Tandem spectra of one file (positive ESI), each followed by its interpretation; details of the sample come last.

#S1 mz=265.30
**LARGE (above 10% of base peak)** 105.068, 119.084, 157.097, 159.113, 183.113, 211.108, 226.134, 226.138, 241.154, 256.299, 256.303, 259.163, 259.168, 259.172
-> No formula scored well. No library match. Observed at 30.7 min.

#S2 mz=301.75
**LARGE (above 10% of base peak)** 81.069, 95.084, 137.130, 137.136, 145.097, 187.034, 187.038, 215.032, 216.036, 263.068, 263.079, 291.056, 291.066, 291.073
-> No formula scored well. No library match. Observed at 30.7 min.

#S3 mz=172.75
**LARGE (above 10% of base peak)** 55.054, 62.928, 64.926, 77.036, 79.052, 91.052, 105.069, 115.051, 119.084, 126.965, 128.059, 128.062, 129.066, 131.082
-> No formula scored well. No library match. Observed at 30.8 min.

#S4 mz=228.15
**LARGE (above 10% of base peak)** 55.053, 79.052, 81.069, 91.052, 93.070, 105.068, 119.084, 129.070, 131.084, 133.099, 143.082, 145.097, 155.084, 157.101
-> By mass alone: 129.070 C10H9+, 93.070 C7H9+. No formula scored well. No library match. Observed at 30.7 min.

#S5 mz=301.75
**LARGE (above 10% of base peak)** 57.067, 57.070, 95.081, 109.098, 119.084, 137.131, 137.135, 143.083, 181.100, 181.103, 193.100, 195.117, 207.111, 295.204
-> By mass alone: 57.070 C4H9+. No formula scored well. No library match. Observed at 30.8 min.

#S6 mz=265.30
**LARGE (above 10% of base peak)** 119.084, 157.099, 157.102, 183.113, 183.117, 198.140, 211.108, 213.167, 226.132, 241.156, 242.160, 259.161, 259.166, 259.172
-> No formula scored well. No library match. Observed at 30.7 min.

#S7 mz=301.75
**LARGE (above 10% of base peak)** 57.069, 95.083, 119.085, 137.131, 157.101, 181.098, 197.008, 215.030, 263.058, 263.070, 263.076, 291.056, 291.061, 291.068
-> No formula scored well. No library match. Observed at 30.8 min.

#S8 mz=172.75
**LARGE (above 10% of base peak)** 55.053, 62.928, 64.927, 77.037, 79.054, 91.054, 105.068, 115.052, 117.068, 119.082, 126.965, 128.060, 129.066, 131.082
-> No formula scored well. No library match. Observed at 30.7 min.

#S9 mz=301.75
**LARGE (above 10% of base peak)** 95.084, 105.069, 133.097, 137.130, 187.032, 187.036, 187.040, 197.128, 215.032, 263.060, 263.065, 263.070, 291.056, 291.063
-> No formula scored well. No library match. Observed at 30.7 min.

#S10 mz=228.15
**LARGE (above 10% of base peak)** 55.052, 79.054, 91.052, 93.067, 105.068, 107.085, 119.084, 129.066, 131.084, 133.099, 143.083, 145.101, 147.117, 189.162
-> By mass alone: 147.117 C11H15+. No formula scored well. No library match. Observed at 30.8 min.

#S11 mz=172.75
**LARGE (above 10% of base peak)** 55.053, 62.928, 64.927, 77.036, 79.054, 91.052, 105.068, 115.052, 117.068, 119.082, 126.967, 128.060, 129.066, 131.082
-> No formula scored well. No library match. Observed at 30.7 min.

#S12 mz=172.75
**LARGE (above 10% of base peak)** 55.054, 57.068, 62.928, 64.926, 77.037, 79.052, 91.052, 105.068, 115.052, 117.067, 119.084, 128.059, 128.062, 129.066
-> No formula scored well. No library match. Observed at 30.8 min.

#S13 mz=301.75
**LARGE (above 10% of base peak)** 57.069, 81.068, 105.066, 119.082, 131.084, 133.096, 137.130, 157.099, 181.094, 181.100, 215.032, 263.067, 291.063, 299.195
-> No formula scored well. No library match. Observed at 30.8 min.

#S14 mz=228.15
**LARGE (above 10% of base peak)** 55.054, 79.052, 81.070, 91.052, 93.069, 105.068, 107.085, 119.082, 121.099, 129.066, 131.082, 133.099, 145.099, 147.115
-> By mass alone: 81.070 C6H9+, 55.054 C4H7+. No formula scored well. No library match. Observed at 30.8 min.

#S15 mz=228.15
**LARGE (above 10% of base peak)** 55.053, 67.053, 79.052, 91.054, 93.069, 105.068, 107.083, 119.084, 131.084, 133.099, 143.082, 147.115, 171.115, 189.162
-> No formula scored well. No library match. Observed at 30.8 min.

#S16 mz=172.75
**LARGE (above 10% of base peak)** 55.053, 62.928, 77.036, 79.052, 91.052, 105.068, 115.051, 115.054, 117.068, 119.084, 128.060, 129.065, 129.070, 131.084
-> No formula scored well. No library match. Observed at 30.8 min.

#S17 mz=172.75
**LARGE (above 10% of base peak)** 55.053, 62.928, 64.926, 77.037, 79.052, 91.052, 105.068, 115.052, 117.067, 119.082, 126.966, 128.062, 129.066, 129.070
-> No formula scored well. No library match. Observed at 30.7 min.

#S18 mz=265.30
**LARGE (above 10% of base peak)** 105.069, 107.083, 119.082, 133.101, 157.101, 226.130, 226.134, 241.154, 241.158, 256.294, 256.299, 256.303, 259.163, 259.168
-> No formula scored well. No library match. Observed at 30.8 min.

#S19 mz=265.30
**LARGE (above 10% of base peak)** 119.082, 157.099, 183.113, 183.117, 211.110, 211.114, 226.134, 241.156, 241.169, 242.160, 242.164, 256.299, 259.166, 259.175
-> No formula scored well. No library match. Observed at 30.7 min.

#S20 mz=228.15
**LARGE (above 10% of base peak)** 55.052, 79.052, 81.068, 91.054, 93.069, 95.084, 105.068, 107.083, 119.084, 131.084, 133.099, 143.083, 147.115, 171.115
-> No formula scored well. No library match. Observed at 30.8 min.

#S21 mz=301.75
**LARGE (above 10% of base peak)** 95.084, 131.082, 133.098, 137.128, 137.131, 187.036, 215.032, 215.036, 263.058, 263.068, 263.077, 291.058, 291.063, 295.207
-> No formula scored well. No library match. Observed at 30.7 min.

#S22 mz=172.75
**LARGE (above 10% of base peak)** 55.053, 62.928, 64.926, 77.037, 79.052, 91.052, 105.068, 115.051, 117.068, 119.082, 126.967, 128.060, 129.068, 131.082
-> No formula scored well. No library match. Observed at 30.8 min.

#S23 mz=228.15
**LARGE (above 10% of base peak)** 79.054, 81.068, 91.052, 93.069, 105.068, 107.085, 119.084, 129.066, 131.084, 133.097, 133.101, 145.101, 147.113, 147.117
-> By mass alone: 147.117 C11H15+. No formula scored well. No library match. Observed at 30.8 min.

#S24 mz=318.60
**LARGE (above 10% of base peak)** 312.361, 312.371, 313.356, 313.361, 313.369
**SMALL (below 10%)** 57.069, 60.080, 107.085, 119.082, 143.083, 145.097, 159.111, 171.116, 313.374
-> No formula scored well. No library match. Observed at 30.7 min.

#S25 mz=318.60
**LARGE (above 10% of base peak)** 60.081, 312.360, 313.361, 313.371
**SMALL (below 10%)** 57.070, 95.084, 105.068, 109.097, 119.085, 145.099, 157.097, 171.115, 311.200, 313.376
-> By mass alone: 60.081 C3H10N+, 57.070 C4H9+. No formula scored well. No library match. Observed at 30.8 min.

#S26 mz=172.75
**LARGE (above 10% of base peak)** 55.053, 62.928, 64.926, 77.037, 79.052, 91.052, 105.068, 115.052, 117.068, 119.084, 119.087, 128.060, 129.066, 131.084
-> No formula scored well. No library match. Observed at 30.8 min.

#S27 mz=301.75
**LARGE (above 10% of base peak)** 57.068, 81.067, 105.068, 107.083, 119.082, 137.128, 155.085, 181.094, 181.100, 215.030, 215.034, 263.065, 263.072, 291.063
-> No formula scored well. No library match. Observed at 30.8 min.

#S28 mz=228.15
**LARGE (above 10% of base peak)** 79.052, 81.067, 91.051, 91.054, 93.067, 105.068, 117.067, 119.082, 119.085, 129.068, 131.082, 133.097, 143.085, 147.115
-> No formula scored well. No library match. Observed at 30.7 min.

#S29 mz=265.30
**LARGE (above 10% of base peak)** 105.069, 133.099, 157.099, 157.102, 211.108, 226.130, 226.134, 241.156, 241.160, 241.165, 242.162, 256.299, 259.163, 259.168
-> No formula scored well. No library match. Observed at 30.7 min.

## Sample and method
Species named by the depositors: Water
Preparation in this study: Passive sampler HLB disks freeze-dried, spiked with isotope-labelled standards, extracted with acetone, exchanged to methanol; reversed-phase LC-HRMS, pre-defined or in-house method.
Method: in-house method, reversed-phase LC-HRMS
Material: river water passive sampler extract
MassIVE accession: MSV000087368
